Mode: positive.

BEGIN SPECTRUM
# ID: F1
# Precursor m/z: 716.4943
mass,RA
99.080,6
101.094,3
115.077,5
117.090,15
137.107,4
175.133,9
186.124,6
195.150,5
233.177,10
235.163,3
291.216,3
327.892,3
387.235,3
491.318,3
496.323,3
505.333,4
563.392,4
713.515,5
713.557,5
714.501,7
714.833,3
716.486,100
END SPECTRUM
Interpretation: Low-mass fragments fit 137.107 C8H13N2+, 99.080 C6H11O+. Retention 571 s.

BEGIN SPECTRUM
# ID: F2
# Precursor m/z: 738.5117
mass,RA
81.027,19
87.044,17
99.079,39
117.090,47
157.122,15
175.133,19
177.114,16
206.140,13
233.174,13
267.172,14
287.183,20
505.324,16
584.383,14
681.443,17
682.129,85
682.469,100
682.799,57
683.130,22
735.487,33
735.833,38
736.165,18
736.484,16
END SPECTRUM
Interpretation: Low-mass fragments fit 157.122 C9H17O2+, 87.044 C4H7O2+. Retention 571 s.

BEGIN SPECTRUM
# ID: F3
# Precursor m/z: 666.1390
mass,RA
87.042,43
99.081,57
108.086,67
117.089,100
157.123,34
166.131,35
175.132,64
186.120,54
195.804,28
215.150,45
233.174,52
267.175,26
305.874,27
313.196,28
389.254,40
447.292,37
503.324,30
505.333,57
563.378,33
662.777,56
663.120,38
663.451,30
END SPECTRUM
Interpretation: Low-mass fragments fit 157.123 C9H17O2+. Retention 572 s.

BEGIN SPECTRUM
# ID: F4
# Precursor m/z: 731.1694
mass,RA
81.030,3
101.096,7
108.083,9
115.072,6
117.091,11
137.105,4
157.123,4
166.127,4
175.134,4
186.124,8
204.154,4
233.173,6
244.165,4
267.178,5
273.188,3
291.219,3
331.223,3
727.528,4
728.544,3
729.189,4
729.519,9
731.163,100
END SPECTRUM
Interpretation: Low-mass fragments fit 117.091 C6H13O2+, 101.096 C6H13O+. Retention 569 s.

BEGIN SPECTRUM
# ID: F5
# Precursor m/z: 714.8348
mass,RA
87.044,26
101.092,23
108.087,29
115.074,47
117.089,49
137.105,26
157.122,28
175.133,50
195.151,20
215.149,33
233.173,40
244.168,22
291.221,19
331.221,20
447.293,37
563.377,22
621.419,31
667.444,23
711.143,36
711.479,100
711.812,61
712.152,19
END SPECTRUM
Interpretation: Low-mass fragments fit 157.122 C9H17O2+, 87.044 C4H7O2+. Retention 575 s.

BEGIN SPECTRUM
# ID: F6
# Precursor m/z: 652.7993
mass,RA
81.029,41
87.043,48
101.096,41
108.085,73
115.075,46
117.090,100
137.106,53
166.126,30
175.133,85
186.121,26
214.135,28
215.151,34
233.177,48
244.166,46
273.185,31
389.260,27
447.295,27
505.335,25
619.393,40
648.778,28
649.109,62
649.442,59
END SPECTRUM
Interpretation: Low-mass fragments fit 115.075 C6H11O2+. Retention 570 s.

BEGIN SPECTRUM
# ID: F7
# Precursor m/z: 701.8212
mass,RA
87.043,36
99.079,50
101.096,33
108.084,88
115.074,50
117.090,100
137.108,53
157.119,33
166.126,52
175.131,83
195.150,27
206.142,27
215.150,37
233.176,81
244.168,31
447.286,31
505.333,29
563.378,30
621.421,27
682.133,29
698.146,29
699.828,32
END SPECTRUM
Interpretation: Low-mass fragments fit 101.096 C6H13O+, 87.043 C4H7O2+. Retention 575 s.

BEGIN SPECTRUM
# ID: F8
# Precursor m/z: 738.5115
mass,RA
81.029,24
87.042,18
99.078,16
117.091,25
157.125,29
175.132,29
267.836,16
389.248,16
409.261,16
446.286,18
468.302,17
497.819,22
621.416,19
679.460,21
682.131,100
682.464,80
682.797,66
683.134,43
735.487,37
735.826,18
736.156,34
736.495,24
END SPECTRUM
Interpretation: Low-mass fragments fit 117.091 C6H13O2+. Retention 572 s.

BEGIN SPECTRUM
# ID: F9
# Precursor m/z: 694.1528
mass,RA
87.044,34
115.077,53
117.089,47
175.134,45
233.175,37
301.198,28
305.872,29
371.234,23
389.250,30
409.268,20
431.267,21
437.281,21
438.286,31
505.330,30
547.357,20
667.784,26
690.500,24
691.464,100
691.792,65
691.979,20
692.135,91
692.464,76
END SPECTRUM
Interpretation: Low-mass fragments fit 87.044 C4H7O2+. Retention 575 s.

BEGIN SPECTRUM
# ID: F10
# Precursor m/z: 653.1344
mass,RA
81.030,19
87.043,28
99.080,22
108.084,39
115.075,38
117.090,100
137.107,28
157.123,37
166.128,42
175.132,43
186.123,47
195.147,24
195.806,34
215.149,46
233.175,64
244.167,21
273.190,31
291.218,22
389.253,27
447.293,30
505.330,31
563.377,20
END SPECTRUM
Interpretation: Low-mass fragments fit 137.107 C8H13N2+. Retention 571 s.

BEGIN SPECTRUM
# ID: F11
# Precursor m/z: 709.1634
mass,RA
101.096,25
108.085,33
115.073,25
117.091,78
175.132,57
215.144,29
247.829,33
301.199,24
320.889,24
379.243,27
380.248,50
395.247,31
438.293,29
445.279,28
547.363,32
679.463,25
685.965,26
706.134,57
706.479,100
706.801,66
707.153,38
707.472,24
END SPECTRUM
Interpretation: Low-mass fragments fit 117.091 C6H13O2+, 101.096 C6H13O+. Retention 572 s.

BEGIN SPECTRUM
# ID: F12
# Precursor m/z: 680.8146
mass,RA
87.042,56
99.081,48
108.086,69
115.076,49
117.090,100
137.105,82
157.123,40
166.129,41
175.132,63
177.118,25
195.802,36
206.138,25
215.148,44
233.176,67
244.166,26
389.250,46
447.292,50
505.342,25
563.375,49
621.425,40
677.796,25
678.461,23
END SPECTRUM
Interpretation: Low-mass fragments fit 157.123 C9H17O2+, 115.076 C6H11O2+. Retention 567 s.

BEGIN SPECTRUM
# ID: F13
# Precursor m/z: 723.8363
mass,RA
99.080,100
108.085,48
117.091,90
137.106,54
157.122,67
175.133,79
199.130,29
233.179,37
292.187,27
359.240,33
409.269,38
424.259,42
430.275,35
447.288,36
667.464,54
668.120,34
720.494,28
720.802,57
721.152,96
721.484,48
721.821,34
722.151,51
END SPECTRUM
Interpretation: Low-mass fragments fit 157.122 C9H17O2+, 117.091 C6H13O2+, 99.080 C6H11O+. Retention 569 s.

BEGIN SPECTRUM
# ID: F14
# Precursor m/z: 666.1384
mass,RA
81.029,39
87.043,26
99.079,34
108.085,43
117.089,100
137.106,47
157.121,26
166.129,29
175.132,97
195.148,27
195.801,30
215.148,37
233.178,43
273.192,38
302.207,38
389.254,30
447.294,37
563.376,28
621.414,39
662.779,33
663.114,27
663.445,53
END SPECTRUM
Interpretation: Low-mass fragments fit 137.106 C8H13N2+, 87.043 C4H7O2+. Retention 571 s.

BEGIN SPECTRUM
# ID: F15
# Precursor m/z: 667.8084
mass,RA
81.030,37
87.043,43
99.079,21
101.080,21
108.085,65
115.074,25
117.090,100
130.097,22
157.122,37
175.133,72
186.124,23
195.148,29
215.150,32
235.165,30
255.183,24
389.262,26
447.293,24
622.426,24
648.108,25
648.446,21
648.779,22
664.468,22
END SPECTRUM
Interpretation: Low-mass fragments fit 130.097 C5H12N3O+, 87.043 C4H7O2+. Retention 566 s.
